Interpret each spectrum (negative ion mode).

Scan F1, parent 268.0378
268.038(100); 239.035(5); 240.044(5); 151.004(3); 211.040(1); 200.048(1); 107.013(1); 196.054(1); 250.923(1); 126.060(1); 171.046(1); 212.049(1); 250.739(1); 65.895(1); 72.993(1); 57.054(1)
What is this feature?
Losses from the precursor: CO to 240.044. Fragments with one fitting formula: 72.993 C2HO3-. Tentative formulas, best first: C12H11ClNO4- (76% of fragment height); C11H11NO5P- (81% of fragment height). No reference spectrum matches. Energy setting: 27.5.

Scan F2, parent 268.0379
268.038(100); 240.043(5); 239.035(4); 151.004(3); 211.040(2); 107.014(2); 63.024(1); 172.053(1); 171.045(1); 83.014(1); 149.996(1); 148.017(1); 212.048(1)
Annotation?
Losses from the precursor: CO to 240.043. Fragments with one fitting formula: 83.014 C4H3O2-, 63.024 C5H3-. Tentative formulas, best first: C12H11ClNO4- (90% of fragment height); C11H11NO5P- (100% of fragment height). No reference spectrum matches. Energy setting: 27.5.

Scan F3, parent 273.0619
111.009(100) C5H3O3-; 83.014(70) C4H3O2-; 273.062(62) C11H13O8- precursor; 110.001(15); 82.006(9); 161.046(9) C6H9O5-; 71.014(8) C3H3O2-; 73.029(8) C3H5O2-; 68.998(6) C3HO2-; 85.029(5) C4H5O2-; 75.009(4) C2H3O3-; 59.014(4) C2H3O2-; 55.019(4) C3H3O-; 101.024(4) C4H5O3-; 129.019(4) C5H5O4-; 113.025(2)
Identity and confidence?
Tentatively Erigeroside, O=c1ccocc1OC1OC(CO)C(O)C(O)C1O or a related isomer (C11H14O8, [M-H]-). Class: Organooxygen compounds. Energy setting: 27.5.
Candidates for C11H14O8 [M-H]-, with the chance of each: Erigeroside, O=c1ccocc1OC1OC(CO)C(O)C(O)C1O, p=0.36; not listed, p=0.64

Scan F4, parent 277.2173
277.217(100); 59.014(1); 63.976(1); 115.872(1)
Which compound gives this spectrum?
Composition C18H29O2-; not identified further. Energy setting: 27.5.

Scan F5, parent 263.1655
263.165(100) C16H23O3- precursor; 71.050(52) C4H7O-; 97.066(20) C6H9O-; 219.176(14) C15H23O- (loss of CO2); 59.014(13) C2H3O2-; 191.109(5) C12H15O2- (loss of C4H8O); 71.014(3) C3H3O2-; 207.139(3) C13H19O2- (loss of C3H4O); 123.082(2) C8H11O-; 83.050(2) C5H7O-; 101.024(2) C4H5O3-; 133.066(2); 135.117(1); 179.108(1); 255.840(1)
Best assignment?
Tentatively the lipid FA 16:4;O (C16H24O3, [M-H]-). Energy setting: 27.5.

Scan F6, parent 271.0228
173.046(100) C7H9O5- (loss of H3PO4); 93.035(46) C6H5O-; 111.045(28) C6H7O2-; 137.024(22) C7H5O3-; 73.029(21) C3H5O2-; 155.035(13); 99.045(8) C5H7O2-; 83.050(7) C5H7O-; 99.009(7) C4H3O3-; 143.035(5) C6H7O4-; 129.019(5) C5H5O4-; 85.029(3); 96.970(3)
What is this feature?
Likely formula C7H13O9P ([M-H]-, ion C7H12O9P-). Energy setting: 27.5.
Candidates for C7H13O9P [M-H]-, with the chance of each: O=C(O)C1(O)CC(O)C(O)C(OP(=O)(O)O)C1, p=0.46; not listed, p=0.54

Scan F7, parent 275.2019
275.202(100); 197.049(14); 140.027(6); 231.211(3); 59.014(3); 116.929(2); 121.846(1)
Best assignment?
Composition C18H27O2-; not identified further. Energy setting: 27.5.

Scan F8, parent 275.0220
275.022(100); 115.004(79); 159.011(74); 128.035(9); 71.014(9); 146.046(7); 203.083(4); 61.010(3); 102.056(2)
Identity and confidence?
Fragments with one fitting formula: 115.004 C4H3O4-, 71.014 C3H3O2-. Formula: undetermined. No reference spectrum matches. Energy setting: 27.5.

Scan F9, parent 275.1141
169.123(100) C10H17O2-; 171.103(99) C9H15O3-; 231.124(71) C11H19O5- (loss of CO2); 213.113(34) C11H17O4- (loss of CH2O3); 59.014(22) C2H3O2-; 103.004(12) C3H3O4-; 275.114(12) C12H19O7- precursor; 187.097(11) C9H15O4- (loss of C3H4O3); 151.113(9) C10H15O-; 125.097(8) C8H13O-; 155.108(7) C9H15O2-; 84.993(5) C3HO3-; 72.993(3); 88.040(2); 105.019(2)
Annotation?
Best ion formula, uncertain: C12H19O7-. Energy setting: 27.5.

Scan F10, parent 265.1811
265.181(100) C16H25O3- precursor; 163.149(6) C12H19-; 96.960(3); 97.066(3) C6H9O-; 111.081(3) C7H11O-; 219.176(2) C15H23O- (loss of CH2O2); 247.170(1) C16H23O2- (loss of H2O); 125.097(1) C8H13O-; 149.097(1) C10H13O-; 59.014(1) C2H3O2-; 66.994(1); 106.087(1)
Identity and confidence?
Best ion formula, uncertain: C16H25O3-. Energy setting: 27.5.

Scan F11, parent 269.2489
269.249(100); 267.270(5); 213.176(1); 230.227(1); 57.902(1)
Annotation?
Composition C17H33O2-; not identified further. Energy setting: 27.5.

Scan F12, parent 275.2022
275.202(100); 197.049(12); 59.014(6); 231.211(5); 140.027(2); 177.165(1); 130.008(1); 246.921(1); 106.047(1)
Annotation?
Composition C18H27O2-; not identified further. Energy setting: 27.5.

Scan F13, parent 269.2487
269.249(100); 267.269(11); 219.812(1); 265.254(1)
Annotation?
Composition C17H33O2-; not identified further. Energy setting: 27.5.

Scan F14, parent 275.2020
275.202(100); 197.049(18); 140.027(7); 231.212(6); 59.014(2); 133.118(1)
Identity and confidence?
Composition C18H27O2-; not identified further. Energy setting: 27.5.

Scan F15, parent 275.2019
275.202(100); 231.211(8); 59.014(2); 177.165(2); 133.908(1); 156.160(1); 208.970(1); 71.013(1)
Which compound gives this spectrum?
Composition C18H27O2-; not identified further. Energy setting: 27.5.

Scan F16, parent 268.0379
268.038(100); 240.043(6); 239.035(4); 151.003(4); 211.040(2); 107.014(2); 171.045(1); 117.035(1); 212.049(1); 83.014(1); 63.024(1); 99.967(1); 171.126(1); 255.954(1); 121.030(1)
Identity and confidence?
Losses from the precursor: CO to 240.043. Fragments with one fitting formula: 83.014 C4H3O2-, 63.024 C5H3-. Formula: undetermined. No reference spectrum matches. Energy setting: 27.5.

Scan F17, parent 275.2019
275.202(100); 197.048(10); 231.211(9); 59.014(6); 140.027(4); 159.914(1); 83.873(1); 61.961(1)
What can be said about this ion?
Composition C18H27O2-; not identified further. Energy setting: 27.5.

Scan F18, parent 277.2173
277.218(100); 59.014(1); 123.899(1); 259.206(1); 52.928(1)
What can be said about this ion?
Composition C18H29O2-; not identified further. Energy setting: 27.5.

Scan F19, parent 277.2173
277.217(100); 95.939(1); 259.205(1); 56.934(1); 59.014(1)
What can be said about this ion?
Composition C18H29O2-; not identified further. Energy setting: 27.5.

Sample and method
Study organism: Coptis chinensis
MS platform: Q Exactive
Data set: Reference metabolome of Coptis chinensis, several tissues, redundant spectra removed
